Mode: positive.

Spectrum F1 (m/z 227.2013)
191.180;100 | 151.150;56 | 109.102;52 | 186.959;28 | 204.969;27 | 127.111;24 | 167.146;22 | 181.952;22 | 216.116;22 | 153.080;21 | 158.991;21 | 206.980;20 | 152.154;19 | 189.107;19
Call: By mass alone: 109.102 C8H13+. No formula scored well. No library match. It comes off at 445 s.

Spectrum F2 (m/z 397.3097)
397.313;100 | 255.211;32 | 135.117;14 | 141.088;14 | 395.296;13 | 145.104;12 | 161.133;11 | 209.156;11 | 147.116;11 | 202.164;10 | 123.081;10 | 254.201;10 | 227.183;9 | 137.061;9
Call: Best ion formula, uncertain: C27H41O2+. It comes off at 419 s.

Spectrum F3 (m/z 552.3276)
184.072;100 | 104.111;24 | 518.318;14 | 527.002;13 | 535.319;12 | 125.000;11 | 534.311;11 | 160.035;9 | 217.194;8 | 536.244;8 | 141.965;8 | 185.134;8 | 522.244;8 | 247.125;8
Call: Best ion formula, uncertain: C26H51NO9P+. It comes off at 425 s.

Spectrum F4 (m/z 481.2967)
481.297;100 C27H45O5S+ (precursor) | 383.331;74 C27H43O+ loss of H2O4S | 365.320;43 | 384.335;24 | 463.287;21 | 159.119;18 | 271.206;18 C19H27O+ | 253.196;17 C19H25+ | 161.133;16 C12H17+ | 366.324;16 | 145.101;15 C11H13+ | 147.119;11 | 464.292;10 | 255.210;9
Call: Likely formula C27H48O7S ([M+H-2H2O]+, ion C27H45O5S+). This scan alone may not settle the call. It comes off at 424 s.

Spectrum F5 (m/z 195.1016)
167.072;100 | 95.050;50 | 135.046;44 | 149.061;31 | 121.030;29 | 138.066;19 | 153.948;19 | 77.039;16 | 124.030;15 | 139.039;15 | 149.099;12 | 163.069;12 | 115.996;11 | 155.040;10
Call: Neutral losses: C2H4 to 167.072, C2H6O to 149.061, C4H8 to 139.039. By mass alone: 95.050 C6H7O+, 77.039 C6H5+. No formula scored well. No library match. It comes off at 442 s.

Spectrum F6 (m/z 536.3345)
536.336;100 | 184.074;86 C5H15NO4P+ | 104.110;16 | 502.258;10 | 86.098;9 C5H12N+ | 125.003;9 | 413.267;8 C19H42O7P+ loss of C7H9NO | 148.005;7 | 520.274;6 | 518.298;5 | 177.056;5 C10H9O3+ | 484.242;5 | 534.330;5 | 219.146;4
Call: Likely formula C26H50NO8P ([M+H]+, ion C26H51NO8P+). It comes off at 441 s.

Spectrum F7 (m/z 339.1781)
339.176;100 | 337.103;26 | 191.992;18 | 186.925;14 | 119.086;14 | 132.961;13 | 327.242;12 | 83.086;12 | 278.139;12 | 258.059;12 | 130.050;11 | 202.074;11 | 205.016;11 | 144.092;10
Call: By mass alone: 130.050 C5H8NO3+, 119.086 C9H11+, 83.086 C6H11+. No formula scored well. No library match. It comes off at 456 s.

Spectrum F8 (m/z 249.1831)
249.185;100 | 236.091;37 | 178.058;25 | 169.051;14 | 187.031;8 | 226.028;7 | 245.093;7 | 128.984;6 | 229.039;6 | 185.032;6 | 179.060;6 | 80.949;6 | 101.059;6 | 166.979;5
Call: Best ion formula, uncertain: C14H26NaO2+. This ion alone may not settle the call. It comes off at 446 s.

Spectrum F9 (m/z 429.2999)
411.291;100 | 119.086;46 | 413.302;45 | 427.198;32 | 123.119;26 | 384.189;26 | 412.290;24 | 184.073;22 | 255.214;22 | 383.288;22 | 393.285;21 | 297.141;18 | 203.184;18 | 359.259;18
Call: The ion is C27H41O4+. It comes off at 429 s.

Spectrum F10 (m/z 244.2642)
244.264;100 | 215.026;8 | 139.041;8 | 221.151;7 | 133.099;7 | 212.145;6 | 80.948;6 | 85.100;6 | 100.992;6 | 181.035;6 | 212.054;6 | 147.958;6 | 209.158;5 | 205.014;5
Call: Best ion formula, uncertain: C15H34NO+. This scan alone may not settle the call. It comes off at 435 s.

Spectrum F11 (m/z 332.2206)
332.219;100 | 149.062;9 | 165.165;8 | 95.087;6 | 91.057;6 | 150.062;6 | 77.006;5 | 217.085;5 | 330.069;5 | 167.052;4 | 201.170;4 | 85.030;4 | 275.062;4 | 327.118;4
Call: The ion is C18H31NNaO3+. This ion alone may not settle the call. It comes off at 440 s.

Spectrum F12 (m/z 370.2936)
370.298;100 C21H40NO4+ (precursor) | 85.029;39 C4H5O2+ | 311.228;8 | 107.085;4 | 193.127;4 | 129.054;4 | 144.112;4 | 86.032;3 | 269.263;3 | 361.215;3 | 143.088;2 | 189.777;2 | 273.193;2 | 79.054;2 C6H7+
Call: Best ion formula, uncertain: C21H40NO4+. This scan alone may not settle the call. It comes off at 453 s.

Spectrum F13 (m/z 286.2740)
268.264;100 C17H34NO+ loss of H2O | 286.276;72 C17H36NO2+ (precursor) | 269.266;29 | 100.076;12 C5H10NO+ loss of C12H26O | 176.893;3 | 111.977;3 | 222.028;3 | 95.086;3 | 104.076;3 | 267.213;3 | 83.079;3 | 118.088;3 | 162.950;3 | 187.166;3
Call: Likely formula C17H35NO2 ([M+H]+, ion C17H36NO2+). This scan alone may not settle the call. It comes off at 440 s.
Candidates for C17H35NO2 [M+H]+, with the chance of each: 3-dehydro-15-methylhexadecasphinganine, CC(C)CCCCCCCCCCCC(=O)C(N)CO 13%; something else 87%

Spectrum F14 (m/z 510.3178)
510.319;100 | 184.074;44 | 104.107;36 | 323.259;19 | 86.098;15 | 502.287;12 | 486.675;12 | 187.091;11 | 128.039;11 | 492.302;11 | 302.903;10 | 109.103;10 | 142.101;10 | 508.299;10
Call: A weak lead: PC 16:0, C24H48NO8P, [M+H]+. It comes off at 443 s.

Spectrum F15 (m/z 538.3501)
184.074;100 C5H15NO4P+ | 538.349;72 C26H53NO8P+ (precursor) | 104.109;36 | 185.077;11 | 507.486;10 | 173.027;6 | 536.334;6 | 521.342;6 | 458.053;6 | 369.085;6 | 148.003;5 | 498.493;5 | 484.725;5 | 369.110;5
Call: Likely formula C26H52NO8P ([M+H]+, ion C26H53NO8P+). It comes off at 458 s.

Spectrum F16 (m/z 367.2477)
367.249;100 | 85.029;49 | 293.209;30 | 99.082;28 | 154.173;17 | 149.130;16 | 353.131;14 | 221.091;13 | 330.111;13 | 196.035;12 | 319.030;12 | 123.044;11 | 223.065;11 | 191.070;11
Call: Best ion formula, uncertain: C21H35O5+. It comes off at 460 s.

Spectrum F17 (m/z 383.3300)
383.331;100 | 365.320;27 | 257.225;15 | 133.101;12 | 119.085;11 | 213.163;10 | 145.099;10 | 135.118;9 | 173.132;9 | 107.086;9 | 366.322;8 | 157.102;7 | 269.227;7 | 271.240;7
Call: The ion is C27H43O+. May be an in-source fragment. It comes off at 425 s.

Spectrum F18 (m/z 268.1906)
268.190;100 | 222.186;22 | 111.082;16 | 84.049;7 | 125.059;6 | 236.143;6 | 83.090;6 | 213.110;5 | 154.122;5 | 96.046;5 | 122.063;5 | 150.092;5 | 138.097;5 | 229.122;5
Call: Likely formula C15H25NO3 ([M+H]+, ion C15H26NO3+). It comes off at 440 s.

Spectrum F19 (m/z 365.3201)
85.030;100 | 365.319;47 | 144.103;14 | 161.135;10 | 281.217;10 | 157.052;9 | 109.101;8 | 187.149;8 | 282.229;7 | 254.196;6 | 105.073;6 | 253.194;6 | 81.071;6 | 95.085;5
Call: Best ion formula, uncertain: C27H41+. This scan alone may not settle the call. Some main peaks are unassigned, so the spectrum may be mixed. It comes off at 428 s.

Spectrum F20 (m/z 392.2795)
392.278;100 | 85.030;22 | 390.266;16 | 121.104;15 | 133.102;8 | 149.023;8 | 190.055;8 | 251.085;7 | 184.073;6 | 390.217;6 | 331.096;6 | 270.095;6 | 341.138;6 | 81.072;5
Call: By mass alone: 133.102 C10H13+, 85.030 C4H5O2+. No formula scored well. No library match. It comes off at 432 s.

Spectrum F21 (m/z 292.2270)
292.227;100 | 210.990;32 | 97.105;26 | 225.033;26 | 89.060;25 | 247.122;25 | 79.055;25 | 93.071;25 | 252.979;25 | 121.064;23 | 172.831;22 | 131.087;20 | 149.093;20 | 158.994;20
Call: Best ion formula, uncertain: C18H30NO2+. Some main peaks are unassigned, so the spectrum may be mixed. It comes off at 440 s.

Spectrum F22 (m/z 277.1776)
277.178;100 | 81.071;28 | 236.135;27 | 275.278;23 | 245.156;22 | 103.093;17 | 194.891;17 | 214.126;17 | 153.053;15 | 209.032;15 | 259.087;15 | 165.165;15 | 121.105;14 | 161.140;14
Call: Best ion formula, uncertain: C15H26NaO3+. This ion alone may not settle the call. Some main peaks are unassigned, so the spectrum may be mixed. It comes off at 417 s.

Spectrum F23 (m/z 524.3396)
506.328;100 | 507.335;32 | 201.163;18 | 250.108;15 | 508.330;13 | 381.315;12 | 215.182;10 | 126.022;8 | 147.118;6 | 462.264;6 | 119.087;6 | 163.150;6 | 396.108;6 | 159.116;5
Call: Likely formula C29H49NO5S ([M+H]+, ion C29H50NO5S+). It comes off at 433 s.

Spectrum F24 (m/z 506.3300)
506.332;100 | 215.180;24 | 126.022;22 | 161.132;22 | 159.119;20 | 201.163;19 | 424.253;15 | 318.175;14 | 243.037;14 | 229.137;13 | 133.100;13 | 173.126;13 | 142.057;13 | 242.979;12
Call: Best ion formula, uncertain: C29H48NO4S+. This scan alone may not settle the call. It comes off at 435 s.

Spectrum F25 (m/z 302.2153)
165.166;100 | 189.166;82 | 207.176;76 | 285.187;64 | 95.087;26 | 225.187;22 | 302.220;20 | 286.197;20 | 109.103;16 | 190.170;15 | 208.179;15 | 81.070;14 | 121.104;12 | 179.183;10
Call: By mass alone: 95.087 C7H11+, 81.070 C6H9+. No formula scored well. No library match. It comes off at 418 s.

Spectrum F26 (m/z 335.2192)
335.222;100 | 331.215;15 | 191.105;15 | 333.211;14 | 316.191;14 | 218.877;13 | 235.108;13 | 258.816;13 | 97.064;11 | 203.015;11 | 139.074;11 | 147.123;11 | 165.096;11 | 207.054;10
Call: Best ion formula, uncertain: C18H32NaO4+. This scan alone may not settle the call. It comes off at 435 s.

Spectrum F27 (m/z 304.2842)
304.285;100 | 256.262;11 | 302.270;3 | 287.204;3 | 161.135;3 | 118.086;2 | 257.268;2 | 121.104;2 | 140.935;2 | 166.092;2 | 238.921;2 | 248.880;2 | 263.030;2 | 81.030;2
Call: Best ion formula, uncertain: C17H38NO3+. This scan alone may not settle the call. It comes off at 437 s.

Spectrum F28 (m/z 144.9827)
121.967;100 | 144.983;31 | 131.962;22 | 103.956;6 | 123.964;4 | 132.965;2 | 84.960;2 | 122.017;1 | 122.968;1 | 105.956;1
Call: Likely inorganic or metal-containing ion. It comes off at 440 s.

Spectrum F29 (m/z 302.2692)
302.269;100 C17H36NO3+ (precursor) | 116.071;36 C5H10NO2+ loss of C12H26O | 102.054;8 | 285.279;6 | 224.237;4 | 256.267;4 | 146.024;4 | 145.020;4 | 96.997;3 | 284.278;3 | 167.140;3 | 173.045;3 | 300.323;3 | 276.042;3
Call: Best ion formula, uncertain: C17H36NO3+. It comes off at 440 s.

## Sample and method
Organism: Mus musculus
MS platform: maXis 4G
Preparation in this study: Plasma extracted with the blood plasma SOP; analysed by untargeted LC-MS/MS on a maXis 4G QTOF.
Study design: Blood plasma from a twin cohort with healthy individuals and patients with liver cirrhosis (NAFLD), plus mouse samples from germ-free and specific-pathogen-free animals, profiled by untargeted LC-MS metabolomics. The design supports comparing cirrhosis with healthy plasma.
Group: germ-free mouse
Data set: Nobel twin study blood plasma
Accession: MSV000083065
